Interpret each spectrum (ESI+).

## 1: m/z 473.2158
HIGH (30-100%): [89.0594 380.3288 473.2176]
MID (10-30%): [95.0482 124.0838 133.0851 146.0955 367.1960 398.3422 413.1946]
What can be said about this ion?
Losses from the precursor: C2H4O2 to 413.1946. Low-mass fragments fit 146.0955 C10H12N+, 89.0594 C4H9O2+. Formula: undetermined. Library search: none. RT 238 s.

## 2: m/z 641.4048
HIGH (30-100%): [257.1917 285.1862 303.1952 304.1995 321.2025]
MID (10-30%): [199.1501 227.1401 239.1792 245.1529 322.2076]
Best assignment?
Formula: undetermined. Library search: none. RT 227 s.

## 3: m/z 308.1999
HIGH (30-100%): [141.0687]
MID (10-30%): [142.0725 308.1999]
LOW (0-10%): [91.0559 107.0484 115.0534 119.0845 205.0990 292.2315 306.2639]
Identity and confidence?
Formula candidates: C21H26NO+ 0.74. Top candidate: [M+H]+ of C21H25NO. If C21H26NO+: fragment formulas: 141.0687 C11H9+, 119.0845 C9H11+, 115.0534 C9H7+. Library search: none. RT 224 s.

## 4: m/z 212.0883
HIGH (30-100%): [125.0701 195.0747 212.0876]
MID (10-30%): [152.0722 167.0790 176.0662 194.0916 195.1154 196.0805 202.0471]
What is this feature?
Losses from the precursor: 2 H2O to 176.0662. Formula: undetermined. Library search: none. RT 36 s.

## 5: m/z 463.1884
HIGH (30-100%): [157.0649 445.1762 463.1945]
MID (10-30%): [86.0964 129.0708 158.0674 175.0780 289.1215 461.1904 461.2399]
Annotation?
Losses from the precursor: H2O to 445.1762. Low-mass fragments fit 86.0964 C5H12N+. Formula: undetermined. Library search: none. RT 149 s.

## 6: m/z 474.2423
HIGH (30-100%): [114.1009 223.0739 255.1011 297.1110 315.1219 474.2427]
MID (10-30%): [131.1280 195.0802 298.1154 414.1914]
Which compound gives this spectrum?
Low-mass fragments fit 131.1280 C5H15N4+. Formula: undetermined. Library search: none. RT 182 s.

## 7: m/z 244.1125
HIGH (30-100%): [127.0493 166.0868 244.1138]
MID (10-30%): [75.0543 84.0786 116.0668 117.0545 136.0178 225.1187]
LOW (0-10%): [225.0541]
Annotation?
Low-mass fragments fit 127.0493 C5H7N2O2+, 75.0543 C2H7N2O+. Formula: undetermined. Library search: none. RT 44 s.

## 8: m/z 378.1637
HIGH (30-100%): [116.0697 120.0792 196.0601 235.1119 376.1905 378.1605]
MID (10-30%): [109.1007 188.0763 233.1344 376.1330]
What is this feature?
Low-mass fragments fit 116.0697 C5H10NO2+, 109.1007 C8H13+. Formula: undetermined. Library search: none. RT 138 s.

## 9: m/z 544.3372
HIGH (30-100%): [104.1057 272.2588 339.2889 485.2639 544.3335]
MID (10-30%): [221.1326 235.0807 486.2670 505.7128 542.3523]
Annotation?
Ion formula probably C26H52NNaO7P+. RT 361 s.

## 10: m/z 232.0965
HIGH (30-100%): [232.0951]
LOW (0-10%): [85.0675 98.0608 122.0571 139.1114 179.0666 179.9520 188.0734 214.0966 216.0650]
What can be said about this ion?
Ion formula probably C13H14NO3+. A better scan would help confirm this. RT 125 s.

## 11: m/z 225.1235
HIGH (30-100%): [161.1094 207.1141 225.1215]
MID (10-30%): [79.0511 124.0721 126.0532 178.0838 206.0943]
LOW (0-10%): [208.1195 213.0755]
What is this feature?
Ion formula probably C11H17N2O3+. RT 115 s.

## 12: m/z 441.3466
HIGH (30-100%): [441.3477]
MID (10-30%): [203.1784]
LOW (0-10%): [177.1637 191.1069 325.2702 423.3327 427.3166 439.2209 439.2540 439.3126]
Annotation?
Ion formula probably C28H45N2O2+. A better scan would help confirm this. RT 365 s.

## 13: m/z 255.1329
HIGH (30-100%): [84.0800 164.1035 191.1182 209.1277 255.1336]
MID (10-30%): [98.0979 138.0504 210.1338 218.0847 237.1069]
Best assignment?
[M+H]+ of C12H18N2O4; best candidate, uncertain: pyrraline, NC(CCCCn1c(C=O)ccc1CO)C(=O)O. Likely class: Carboxylic acids and derivatives. A better scan would help confirm this. RT 140 s.
Peaks:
  255.1336: precursor
  209.1277: C11H17N2O2+ (loss of CH2O2)
  191.1182: C11H15N2O+ (loss of CH2O2 + H2O)
  84.0800: C5H10N+
Candidates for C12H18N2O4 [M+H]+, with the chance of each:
  pyrraline, NC(CCCCn1c(C=O)ccc1CO)C(=O)O (0.56)
  other (0.44)

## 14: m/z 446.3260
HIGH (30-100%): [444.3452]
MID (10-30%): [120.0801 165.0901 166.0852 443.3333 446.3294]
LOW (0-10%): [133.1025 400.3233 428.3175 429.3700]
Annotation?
Ion formula C27H44NO4+; adduct and structure open. Some main peaks are unassigned, so the spectrum may be mixed. RT 401 s.

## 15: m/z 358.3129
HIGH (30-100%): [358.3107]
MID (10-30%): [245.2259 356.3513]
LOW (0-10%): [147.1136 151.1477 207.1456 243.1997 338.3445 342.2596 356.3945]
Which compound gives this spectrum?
Low-mass fragments fit 151.1477 C11H19+. Formula: undetermined. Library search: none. RT 450 s.

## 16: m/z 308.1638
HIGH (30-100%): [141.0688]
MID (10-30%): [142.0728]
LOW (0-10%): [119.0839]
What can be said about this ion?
Low-mass fragments fit 141.0688 C11H9+. Formula candidates: C20H22NO2+ 0.58. Top candidate: [M+H]+ of C20H21NO2. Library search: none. RT 230 s.

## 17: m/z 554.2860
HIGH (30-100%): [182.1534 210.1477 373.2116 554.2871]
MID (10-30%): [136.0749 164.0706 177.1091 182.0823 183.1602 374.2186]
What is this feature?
Ion formula probably C30H40N3O7+. RT 264 s.
Peaks:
  554.2871: precursor
  374.2186: C21H30N2O4+•
  373.2116: C21H29N2O4+
  210.1477: C12H20NO2+
  182.1534: C11H20NO+
  182.0823: C12H10N2+•
  164.0706: C9H10NO2+
  136.0749: C8H10NO+

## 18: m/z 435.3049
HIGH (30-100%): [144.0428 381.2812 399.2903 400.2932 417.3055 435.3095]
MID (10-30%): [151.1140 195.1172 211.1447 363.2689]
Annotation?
Formula: undetermined. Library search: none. RT 241 s.

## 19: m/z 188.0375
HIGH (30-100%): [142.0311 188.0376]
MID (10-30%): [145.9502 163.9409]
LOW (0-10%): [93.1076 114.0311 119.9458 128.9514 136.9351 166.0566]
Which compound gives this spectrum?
C7H10NO3S+; most likely C7H9NO3S as [M+H]+. No structure assigned. RT 85 s.
Peaks:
  188.0376: precursor
  142.0311: C6H8NOS+ (loss of CH2O2)

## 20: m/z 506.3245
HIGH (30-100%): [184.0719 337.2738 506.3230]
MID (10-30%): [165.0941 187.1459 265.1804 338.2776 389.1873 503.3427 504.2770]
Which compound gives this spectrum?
Ion formula C25H49NO7P+; adduct and structure open. A better scan would help confirm this. RT 320 s.

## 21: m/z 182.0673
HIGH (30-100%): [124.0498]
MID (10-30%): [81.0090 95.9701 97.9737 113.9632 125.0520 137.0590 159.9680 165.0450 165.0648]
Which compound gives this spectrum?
Low-mass fragments fit 124.0498 C5H6N3O+. Formula: undetermined. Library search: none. RT 108 s.

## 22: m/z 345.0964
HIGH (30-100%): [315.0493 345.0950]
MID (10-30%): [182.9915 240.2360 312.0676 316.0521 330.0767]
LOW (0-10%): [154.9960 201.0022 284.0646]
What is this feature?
Ion formula probably C18H17O7+. This spectrum alone may not be enough to confirm it. RT 284 s.
Peaks:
  345.0950: precursor
  315.0493: C16H11O7+ (loss of C2H6)
  201.0022: C7H5O7+

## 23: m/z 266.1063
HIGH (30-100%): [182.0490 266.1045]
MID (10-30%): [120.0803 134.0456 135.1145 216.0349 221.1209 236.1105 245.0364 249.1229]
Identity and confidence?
Ion formula probably C11H16N5OS+. RT 178 s.
Peaks:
  266.1045: precursor
  182.0490: C6H8N5S+ (loss of C5H8O)
  134.0456: C5H4N5+
  120.0803: C8H10N+
Candidates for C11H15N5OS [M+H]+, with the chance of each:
  CSc1nc(NCC=C(C)CO)c2[nH]cnc2n1 (0.43)
  other (0.57)

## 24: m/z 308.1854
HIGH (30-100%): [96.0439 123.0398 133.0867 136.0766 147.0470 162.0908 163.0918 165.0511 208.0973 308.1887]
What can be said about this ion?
Low-mass fragments fit 96.0439 C5H6NO+. Formula: undetermined. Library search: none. RT 163 s.

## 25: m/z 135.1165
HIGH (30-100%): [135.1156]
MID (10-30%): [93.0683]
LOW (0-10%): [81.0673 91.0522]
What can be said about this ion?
Ion formula C10H15+; adduct and structure open. RT 161 s.

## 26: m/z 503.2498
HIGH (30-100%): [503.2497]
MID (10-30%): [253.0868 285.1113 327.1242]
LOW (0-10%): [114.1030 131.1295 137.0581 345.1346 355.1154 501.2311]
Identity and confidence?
C25H35N4O7+; most likely C25H34N4O7 as [M+H]+. No structure assigned. RT 188 s.
Peaks:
  503.2497: precursor
  355.1154: C20H19O6+
  345.1346: C22H19NO3+•
  327.1242: C22H17NO2+•
  285.1113: C17H17O4+
  253.0868: C19H11N+•
  137.0581: C6H7N3O+•
  131.1295: C5H15N4+
  114.1030: C5H12N3+

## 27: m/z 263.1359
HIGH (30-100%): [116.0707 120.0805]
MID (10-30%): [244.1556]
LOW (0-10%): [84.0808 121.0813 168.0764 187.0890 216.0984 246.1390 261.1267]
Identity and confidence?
Low-mass fragments fit 120.0805 C8H10N+, 116.0707 C5H10NO2+, 84.0808 C5H10N+. Formula: undetermined. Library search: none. RT 147 s.

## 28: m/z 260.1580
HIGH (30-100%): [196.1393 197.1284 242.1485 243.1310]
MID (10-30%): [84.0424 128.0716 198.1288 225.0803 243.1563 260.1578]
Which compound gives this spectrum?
Losses from the precursor: NH3 to 243.1310. Formula: undetermined. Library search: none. RT 51 s.

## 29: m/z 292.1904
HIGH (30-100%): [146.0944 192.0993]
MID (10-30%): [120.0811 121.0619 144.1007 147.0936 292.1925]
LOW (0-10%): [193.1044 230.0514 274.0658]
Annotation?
Ion formula probably C17H26NO3+. Some main peaks are unassigned, so the spectrum may be mixed. RT 199 s.

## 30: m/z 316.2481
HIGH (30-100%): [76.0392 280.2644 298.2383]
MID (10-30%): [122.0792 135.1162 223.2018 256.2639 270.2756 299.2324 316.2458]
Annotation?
Ion formula C17H34NO4+; adduct and structure open. RT 343 s.

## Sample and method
Organism: Homo sapiens
Instrument: maXis impact HD
Sample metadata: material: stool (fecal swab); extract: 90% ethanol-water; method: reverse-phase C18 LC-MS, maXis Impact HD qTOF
Study: American Gut Phase 1 - Metabolomics
